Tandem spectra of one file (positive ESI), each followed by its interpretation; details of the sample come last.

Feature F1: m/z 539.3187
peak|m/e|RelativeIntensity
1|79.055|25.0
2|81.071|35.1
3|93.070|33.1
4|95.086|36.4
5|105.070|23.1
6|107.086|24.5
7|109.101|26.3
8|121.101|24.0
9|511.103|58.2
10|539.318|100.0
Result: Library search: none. Formula: undetermined. By mass alone: 109.101 C8H13+, 107.086 C8H11+, 95.086 C7H11+, 93.070 C7H9+, 79.055 C6H7+. tR 655 s.

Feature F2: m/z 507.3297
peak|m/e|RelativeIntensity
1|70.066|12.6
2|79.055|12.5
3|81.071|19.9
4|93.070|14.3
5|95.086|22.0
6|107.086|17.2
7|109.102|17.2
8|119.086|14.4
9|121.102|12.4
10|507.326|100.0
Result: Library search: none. Formula: undetermined. By mass alone: 119.086 C9H11+, 109.102 C8H13+, 107.086 C8H11+, 95.086 C7H11+, 81.071 C6H9+. tR 646 s.

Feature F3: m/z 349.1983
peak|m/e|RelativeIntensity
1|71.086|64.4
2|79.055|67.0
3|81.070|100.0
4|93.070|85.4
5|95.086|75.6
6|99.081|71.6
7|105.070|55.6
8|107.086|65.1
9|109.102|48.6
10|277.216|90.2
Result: Ion C18H30NaO5+, likely [M+Na]+ of C18H30O5; structure open. A better scan would help confirm this. tR 647 s.

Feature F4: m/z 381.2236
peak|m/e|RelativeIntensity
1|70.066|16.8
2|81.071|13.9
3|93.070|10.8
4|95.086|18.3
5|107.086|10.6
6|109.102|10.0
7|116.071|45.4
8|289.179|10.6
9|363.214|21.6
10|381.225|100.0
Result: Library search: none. Formula: undetermined. Losses from the precursor: H2O to 363.214. By mass alone: 116.071 C5H10NO2+, 107.086 C8H11+, 95.086 C7H11+, 93.070 C7H9+, 81.071 C6H9+. tR 625 s.

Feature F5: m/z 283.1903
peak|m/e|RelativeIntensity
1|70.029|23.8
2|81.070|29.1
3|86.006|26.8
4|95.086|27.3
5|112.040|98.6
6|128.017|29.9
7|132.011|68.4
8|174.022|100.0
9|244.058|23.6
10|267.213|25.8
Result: Ion formula C16H27O4+; adduct and structure open. A better scan would help confirm this. Much of the strong signal is not assigned to this ion. tR 644 s.

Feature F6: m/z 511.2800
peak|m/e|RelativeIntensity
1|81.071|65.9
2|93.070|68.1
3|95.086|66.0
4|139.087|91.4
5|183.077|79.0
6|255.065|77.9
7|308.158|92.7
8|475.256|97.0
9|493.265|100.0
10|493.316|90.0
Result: Ion C29H39N2O6+, likely [M+H]+ of C29H38N2O6; structure open. tR 647 s.

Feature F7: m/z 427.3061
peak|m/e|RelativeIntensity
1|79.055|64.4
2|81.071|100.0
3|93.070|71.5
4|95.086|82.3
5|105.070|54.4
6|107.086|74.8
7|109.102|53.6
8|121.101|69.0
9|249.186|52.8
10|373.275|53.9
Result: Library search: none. Formula: undetermined. Losses from the precursor: 3 H2O to 373.275. By mass alone: 121.101 C9H13+, 107.086 C8H11+, 105.070 C8H9+, 95.086 C7H11+, 93.070 C7H9+. tR 651 s.

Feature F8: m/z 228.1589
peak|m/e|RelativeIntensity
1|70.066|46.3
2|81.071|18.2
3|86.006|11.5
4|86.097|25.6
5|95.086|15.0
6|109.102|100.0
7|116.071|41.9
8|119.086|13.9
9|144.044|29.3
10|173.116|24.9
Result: Tentative composition C12H22NO3+. tR 641 s.

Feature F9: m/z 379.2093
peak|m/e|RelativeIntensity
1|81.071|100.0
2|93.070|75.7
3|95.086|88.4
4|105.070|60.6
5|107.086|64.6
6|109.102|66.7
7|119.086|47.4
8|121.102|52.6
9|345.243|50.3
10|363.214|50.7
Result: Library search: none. Formula: undetermined. By mass alone: 109.102 C8H13+, 107.086 C8H11+, 105.070 C8H9+, 95.086 C7H11+, 93.070 C7H9+. tR 644 s.

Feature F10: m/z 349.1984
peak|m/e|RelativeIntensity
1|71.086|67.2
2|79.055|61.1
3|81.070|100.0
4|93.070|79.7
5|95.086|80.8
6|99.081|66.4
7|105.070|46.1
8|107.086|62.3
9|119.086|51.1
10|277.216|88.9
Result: Ion C18H30NaO5+, likely [M+Na]+ of C18H30O5; structure open. A better scan would help confirm this. tR 649 s.

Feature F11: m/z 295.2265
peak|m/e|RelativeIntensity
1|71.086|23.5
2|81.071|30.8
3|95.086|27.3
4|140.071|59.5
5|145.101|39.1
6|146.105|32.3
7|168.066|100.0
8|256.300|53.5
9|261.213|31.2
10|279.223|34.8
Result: Ion C18H31O3+, likely [M+H]+ of C18H30O3; structure open. Much of the strong signal is not assigned to this ion. tR 644 s.

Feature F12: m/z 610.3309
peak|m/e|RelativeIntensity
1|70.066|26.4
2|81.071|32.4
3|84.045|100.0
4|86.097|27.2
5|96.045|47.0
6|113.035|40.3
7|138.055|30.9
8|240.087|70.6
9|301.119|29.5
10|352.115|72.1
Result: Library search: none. Formula: undetermined. By mass alone: 138.055 C7H8NO2+, 113.035 C4H5N2O2+, 96.045 C5H6NO+, 86.097 C5H12N+, 84.045 C4H6NO+. Possible markers: 86.097 (leucine or isoleucine immonium), 84.045 (glutamate or glutamine fragment). tR 633 s.

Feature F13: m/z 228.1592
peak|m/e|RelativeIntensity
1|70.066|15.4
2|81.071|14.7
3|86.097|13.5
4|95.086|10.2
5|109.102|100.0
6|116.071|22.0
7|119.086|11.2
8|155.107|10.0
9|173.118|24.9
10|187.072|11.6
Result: Peaks explained: 173.118 C9H17O3+, 109.102 C8H13+. Tentative composition C12H22NO3+. tR 652 s.

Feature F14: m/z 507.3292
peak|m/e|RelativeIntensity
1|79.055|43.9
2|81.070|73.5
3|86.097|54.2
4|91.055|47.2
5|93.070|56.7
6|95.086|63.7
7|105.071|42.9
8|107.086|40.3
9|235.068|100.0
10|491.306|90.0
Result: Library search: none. Formula: undetermined. By mass alone: 95.086 C7H11+, 93.070 C7H9+, 91.055 C7H7+, 86.097 C5H12N+, 81.070 C6H9+. Possible markers: 91.055 (benzyl or tropylium), 86.097 (leucine or isoleucine immonium). tR 650 s.

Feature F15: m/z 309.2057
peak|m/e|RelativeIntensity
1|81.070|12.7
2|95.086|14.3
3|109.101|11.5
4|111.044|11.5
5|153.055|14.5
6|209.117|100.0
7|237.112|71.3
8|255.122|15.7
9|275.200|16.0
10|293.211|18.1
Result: Ion formula C18H29O4+; adduct and structure open. A better scan would help confirm this. tR 656 s.

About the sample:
Sample origin: Streptomyces clavuligerus
Acquired on: Q Exactive
Study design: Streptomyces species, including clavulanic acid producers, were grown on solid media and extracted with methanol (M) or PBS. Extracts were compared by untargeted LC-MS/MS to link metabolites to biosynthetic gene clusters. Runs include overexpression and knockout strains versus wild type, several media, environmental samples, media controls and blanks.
Extract: methanol
Genotype: nocE overexpression
Title: Comparative genomics metabolomics analysis of Streptomyces species
Accession: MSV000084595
